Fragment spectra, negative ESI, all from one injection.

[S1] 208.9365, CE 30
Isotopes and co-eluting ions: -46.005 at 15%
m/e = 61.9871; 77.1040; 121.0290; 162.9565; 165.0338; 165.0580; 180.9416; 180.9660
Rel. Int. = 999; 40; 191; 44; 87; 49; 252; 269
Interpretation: Likely inorganic or metal-containing ion. Retention 8.6 min.

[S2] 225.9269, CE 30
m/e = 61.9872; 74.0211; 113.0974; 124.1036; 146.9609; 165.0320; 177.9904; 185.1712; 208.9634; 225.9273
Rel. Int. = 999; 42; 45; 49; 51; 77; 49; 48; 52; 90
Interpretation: Likely inorganic or metal-containing ion. This scan alone may not settle the call. Retention 8.6 min.

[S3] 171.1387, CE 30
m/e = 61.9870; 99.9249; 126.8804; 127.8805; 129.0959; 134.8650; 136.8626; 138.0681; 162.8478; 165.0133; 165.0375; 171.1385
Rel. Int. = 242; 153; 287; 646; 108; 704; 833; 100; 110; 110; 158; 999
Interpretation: Likely inorganic or metal-containing ion. The spectrum may be mixed. Retention 8.6 min.

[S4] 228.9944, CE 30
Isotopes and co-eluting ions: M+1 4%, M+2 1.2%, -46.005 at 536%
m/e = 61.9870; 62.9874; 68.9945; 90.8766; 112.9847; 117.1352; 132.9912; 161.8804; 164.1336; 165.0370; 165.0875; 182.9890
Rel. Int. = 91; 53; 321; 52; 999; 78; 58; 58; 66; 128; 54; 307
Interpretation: The ion is C4H3F6O4-. Another ion of the same compound would help confirm this. Retention 8.7 min.

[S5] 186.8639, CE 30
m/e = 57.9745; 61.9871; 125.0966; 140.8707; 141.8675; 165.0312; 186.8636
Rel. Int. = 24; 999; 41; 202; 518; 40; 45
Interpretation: Likely inorganic or metal-containing ion. Retention 8.7 min.

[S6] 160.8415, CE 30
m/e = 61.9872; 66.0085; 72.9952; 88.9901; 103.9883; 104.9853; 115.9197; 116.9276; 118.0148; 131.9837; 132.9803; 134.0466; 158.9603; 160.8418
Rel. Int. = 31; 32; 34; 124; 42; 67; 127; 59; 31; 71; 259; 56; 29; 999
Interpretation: Likely inorganic or metal-containing ion. Retention 8.7 min.

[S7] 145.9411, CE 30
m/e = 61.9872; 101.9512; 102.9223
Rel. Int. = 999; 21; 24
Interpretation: Likely inorganic or metal-containing ion. The spectrum may be mixed. Retention 8.7 min.

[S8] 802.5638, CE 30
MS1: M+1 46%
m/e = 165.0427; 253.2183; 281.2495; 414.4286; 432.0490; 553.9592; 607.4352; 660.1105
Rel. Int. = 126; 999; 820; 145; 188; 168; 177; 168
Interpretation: Best ion formula, uncertain: C43H81NO10P-. This scan alone may not settle the call. Retention 8.7 min.
Peak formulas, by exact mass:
  607.4352 C32H64O8P-
  281.2495 C18H33O2-
  253.2183 C16H29O2-

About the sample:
Acquired on: Thermo Q Exactive Orbitrap
Preparation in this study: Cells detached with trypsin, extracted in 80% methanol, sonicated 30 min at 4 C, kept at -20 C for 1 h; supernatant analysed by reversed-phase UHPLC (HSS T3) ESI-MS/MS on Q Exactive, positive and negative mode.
Sample: method: negative mode, reversed phase; run type: pooled QC; material: Cultured cells; chromatography: Reversed phase; Acquity UPLC HSS T3 (150 x 2.1mm,1.8um)
Dataset: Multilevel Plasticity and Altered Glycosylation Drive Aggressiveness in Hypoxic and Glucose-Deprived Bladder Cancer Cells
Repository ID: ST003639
